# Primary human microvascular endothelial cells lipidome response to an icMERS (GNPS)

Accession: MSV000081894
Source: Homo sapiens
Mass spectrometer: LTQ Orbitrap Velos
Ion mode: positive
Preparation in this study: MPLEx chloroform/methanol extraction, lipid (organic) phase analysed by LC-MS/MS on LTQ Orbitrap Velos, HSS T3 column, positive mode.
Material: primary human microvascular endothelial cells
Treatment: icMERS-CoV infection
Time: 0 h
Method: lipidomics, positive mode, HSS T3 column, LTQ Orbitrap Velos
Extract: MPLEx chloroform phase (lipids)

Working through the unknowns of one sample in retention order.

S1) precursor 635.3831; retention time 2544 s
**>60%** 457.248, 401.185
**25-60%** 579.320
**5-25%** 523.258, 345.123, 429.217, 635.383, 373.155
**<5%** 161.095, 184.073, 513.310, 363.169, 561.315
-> No annotation.

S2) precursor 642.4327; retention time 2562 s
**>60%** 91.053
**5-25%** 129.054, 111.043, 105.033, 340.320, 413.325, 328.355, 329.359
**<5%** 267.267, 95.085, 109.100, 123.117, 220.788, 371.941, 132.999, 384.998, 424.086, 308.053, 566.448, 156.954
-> By mass alone: 91.053 C7H7+. Commonly read as 91.053 (benzyl or tropylium), though other structures fit.

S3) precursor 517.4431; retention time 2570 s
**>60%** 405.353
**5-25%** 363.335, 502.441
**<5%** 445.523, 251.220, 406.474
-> No confident match or formula.

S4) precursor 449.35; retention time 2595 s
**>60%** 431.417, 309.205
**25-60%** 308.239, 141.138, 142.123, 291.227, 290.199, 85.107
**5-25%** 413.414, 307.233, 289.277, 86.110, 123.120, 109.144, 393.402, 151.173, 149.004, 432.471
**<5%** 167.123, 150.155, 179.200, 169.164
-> By mass alone: 142.123 C8H16NO+, 141.138 C8H17N2+.

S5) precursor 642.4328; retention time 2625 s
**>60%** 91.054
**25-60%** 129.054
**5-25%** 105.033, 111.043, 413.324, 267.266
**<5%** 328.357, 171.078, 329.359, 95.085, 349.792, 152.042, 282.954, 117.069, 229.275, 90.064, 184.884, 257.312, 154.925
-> By mass alone: 91.054 C7H7+. Commonly read as 91.054 (benzyl or tropylium), though other structures fit.

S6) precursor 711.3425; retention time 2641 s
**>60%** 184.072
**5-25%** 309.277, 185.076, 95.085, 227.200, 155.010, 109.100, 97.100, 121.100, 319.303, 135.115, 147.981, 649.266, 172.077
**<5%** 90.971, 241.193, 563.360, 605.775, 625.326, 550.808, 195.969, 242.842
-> By mass alone: 135.115 C10H15+, 121.100 C9H13+, 97.100 C7H13+, 95.085 C7H11+.

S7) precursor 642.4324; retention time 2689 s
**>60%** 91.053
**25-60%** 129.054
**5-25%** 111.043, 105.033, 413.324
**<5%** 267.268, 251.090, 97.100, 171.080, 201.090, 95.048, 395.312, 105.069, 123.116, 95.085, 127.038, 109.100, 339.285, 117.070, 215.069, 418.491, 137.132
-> By mass alone: 91.053 C7H7+. Commonly read as 91.053 (benzyl or tropylium), though other structures fit.

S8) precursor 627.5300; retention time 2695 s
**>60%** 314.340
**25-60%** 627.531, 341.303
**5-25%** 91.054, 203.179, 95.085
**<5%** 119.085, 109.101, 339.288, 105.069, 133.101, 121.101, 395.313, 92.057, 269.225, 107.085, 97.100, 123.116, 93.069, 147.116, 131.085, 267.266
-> By mass alone: 95.085 C7H11+, 91.054 C7H7+.

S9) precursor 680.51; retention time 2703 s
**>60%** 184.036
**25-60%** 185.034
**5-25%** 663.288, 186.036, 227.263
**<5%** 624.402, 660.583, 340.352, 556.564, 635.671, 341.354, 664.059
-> Ion formula probably C36H73NO8P+. The selected precursor is its M+2 isotope peak. (p = 0.70)

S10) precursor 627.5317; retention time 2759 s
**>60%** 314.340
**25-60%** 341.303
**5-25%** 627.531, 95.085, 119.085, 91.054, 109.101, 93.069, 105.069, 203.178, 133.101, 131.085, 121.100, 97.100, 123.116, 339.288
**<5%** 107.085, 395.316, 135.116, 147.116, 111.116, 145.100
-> By mass alone: 133.101 C10H13+, 131.085 C10H11+, 123.116 C9H15+, 121.100 C9H13+, 119.085 C9H11+, 109.101 C8H13+, 105.069 C8H9+, 97.100 C7H13+, 95.085 C7H11+, 93.069 C7H9+, 91.054 C7H7+.

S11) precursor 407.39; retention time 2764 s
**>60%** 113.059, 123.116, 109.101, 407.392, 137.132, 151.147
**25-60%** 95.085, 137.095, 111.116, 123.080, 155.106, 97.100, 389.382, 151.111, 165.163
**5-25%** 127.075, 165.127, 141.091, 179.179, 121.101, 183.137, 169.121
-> By mass alone: 165.163 C12H21+, 155.106 C9H15O2+, 151.147 C11H19+, 137.132 C10H17+, 123.116 C9H15+, 121.101 C9H13+, 111.116 C8H15+, 109.101 C8H13+, 97.100 C7H13+, 95.085 C7H11+.

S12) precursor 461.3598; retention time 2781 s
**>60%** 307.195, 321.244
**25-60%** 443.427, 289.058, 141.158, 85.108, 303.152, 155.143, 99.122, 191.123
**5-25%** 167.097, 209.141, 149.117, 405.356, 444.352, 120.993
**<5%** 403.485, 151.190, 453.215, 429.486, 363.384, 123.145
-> By mass alone: 155.143 C10H19O+, 149.117 C7H17O3+.

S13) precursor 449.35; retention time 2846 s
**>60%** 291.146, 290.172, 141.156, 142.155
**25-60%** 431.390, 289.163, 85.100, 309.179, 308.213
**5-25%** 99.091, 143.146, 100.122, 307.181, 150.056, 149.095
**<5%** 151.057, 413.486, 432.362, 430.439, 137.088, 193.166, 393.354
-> By mass alone: 99.091 C5H11N2+, 85.100 C6H13+.

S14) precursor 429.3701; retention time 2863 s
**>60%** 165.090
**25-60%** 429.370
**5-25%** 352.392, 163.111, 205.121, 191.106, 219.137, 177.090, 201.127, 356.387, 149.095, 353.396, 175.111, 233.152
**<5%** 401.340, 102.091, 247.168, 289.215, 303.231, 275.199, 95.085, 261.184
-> No confident match or formula.

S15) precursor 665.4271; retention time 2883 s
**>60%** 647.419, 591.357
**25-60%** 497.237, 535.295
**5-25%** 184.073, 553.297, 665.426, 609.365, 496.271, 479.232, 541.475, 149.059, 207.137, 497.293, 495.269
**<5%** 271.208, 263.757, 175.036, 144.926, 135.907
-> Unknown.

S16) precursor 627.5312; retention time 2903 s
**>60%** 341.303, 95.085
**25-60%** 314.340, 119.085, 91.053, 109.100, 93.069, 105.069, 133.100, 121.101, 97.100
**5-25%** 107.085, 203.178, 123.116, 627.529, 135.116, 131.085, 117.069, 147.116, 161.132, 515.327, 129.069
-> By mass alone: 161.132 C12H17+, 147.116 C11H15+, 135.116 C10H15+, 133.100 C10H13+, 131.085 C10H11+, 129.069 C10H9+, 123.116 C9H15+, 121.101 C9H13+, 119.085 C9H11+, 117.069 C9H9+, 109.100 C8H13+, 107.085 C8H11+, 105.069 C8H9+, 97.100 C7H13+, 95.085 C7H11+, 93.069 C7H9+, 91.053 C7H7+. Commonly read as 91.053 (benzyl or tropylium), though other structures fit.

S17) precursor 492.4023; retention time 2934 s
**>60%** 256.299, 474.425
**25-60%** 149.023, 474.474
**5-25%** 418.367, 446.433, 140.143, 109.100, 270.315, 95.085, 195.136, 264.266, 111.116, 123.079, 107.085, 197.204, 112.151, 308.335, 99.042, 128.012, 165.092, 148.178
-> By mass alone: 140.143 C9H18N+, 111.116 C8H15+, 109.100 C8H13+, 107.085 C8H11+, 95.085 C7H11+.

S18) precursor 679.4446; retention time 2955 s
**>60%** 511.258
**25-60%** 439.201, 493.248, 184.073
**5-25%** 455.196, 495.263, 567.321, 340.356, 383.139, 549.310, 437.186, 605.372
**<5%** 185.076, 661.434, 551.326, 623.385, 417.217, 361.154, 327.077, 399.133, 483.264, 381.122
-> Not annotated.

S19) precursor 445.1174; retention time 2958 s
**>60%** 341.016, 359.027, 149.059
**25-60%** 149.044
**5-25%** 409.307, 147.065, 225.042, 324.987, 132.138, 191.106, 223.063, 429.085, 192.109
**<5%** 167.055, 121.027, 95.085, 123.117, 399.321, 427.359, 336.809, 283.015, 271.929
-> Likely siloxane background ion. (p = 0.95)

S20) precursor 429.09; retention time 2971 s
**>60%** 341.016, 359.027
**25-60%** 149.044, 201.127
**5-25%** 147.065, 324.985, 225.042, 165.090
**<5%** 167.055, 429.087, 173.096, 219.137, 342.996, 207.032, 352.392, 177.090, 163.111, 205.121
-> Likely siloxane background ion. (p = 0.95)

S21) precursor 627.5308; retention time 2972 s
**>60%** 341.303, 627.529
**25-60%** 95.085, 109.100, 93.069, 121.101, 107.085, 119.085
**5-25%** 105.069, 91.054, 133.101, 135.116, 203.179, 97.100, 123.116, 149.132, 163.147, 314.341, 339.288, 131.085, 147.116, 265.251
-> By mass alone: 163.147 C12H19+, 149.132 C11H17+, 147.116 C11H15+, 135.116 C10H15+, 133.101 C10H13+, 131.085 C10H11+, 123.116 C9H15+, 121.101 C9H13+, 119.085 C9H11+, 109.100 C8H13+, 107.085 C8H11+, 105.069 C8H9+, 97.100 C7H13+, 95.085 C7H11+, 93.069 C7H9+, 91.054 C7H7+. Commonly read as 91.054 (benzyl or tropylium), though other structures fit.

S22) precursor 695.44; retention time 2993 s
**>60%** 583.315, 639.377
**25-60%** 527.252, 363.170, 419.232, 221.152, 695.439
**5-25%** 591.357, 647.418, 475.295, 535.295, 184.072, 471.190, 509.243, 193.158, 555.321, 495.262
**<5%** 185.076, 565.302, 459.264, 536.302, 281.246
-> No confident match or formula.
